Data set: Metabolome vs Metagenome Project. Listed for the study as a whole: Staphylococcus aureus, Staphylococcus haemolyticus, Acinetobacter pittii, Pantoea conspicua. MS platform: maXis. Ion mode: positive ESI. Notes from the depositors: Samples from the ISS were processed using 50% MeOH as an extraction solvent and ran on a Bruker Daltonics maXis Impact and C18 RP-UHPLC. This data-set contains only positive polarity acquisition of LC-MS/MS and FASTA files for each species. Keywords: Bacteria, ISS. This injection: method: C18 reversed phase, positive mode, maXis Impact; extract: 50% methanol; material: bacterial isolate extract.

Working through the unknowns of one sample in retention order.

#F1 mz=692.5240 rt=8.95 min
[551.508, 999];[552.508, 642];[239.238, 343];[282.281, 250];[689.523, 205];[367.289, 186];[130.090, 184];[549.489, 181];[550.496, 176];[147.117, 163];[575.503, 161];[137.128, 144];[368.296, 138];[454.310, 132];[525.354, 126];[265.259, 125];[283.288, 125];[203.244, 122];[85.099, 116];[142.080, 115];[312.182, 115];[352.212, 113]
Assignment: Ion formula C37H75NO8P+; adduct and structure open.

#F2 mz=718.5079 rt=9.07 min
[577.494, 999] <C33H70O5P+ (loss of C5H3NO4)>;[578.500, 437];[579.501, 150];[239.227, 116];[184.066, 112];[95.081, 87];[265.242, 86];[308.286, 80];[240.230, 76];[109.096, 72];[121.096, 62];[339.275, 54];[111.115, 51];[575.477, 50] <C33H68O5P+ (loss of C5H5NO4)>;[153.119, 49];[313.262, 45];[85.096, 45];[314.264, 41];[221.223, 40]
Assignment: Ion formula probably C38H73NO9P+.

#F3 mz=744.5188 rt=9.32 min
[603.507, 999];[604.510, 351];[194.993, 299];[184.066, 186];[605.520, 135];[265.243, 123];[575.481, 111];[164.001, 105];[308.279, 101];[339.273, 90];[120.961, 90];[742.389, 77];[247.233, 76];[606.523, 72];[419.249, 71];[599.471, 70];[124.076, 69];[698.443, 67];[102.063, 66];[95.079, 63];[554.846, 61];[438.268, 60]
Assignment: Ion formula probably C40H75NO9P+.

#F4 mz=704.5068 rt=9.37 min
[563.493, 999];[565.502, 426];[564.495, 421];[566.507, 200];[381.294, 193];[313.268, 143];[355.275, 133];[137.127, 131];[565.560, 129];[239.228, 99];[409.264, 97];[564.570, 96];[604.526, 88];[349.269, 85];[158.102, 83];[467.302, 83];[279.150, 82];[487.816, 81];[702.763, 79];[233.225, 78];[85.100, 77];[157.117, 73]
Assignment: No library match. No formula scored well. Fragments with one fitting formula: 85.100 C6H13+.

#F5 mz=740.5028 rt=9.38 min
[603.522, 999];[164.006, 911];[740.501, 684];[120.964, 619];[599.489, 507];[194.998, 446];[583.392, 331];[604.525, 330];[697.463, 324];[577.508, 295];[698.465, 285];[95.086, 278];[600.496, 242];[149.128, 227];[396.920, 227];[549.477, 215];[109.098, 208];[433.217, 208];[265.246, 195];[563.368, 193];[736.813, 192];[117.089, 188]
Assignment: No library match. No formula scored well. Fragments with one fitting formula: 149.128 C6H17N2O2+, 95.086 C7H11+.

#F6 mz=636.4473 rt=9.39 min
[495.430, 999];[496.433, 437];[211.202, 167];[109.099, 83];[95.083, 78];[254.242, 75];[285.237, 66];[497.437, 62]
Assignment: Ion formula probably C36H62NO8+.

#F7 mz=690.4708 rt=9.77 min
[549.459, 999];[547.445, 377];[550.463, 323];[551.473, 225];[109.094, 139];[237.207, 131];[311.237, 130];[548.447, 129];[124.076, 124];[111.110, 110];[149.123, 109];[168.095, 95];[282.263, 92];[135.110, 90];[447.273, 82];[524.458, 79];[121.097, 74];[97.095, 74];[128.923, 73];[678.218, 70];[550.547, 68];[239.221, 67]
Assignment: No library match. No formula scored well. Fragments with one fitting formula: 124.076 C7H10NO+, 121.097 C4H13N2O2+.

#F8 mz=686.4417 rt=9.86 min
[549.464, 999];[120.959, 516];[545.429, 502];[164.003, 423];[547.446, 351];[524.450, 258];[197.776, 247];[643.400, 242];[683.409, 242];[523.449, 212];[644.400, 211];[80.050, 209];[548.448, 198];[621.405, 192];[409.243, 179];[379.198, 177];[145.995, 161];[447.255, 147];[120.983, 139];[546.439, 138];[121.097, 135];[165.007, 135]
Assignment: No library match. No formula scored well. Fragments with one fitting formula: 121.097 C4H13N2O2+, 80.050 C5H6N+.

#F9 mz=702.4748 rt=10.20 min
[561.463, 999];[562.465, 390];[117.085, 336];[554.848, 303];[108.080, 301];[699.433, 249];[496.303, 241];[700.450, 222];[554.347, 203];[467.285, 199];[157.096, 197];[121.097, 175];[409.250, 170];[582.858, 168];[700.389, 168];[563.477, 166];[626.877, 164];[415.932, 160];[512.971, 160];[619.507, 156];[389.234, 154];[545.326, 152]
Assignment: Ion formula probably C37H69NO9P+. This scan alone may not settle the call.

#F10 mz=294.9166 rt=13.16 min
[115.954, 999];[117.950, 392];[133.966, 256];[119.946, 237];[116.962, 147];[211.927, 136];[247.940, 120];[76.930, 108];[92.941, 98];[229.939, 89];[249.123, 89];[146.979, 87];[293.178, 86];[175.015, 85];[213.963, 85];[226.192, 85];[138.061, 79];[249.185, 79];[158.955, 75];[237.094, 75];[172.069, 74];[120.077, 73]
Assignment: Likely inorganic or metal-containing ion.
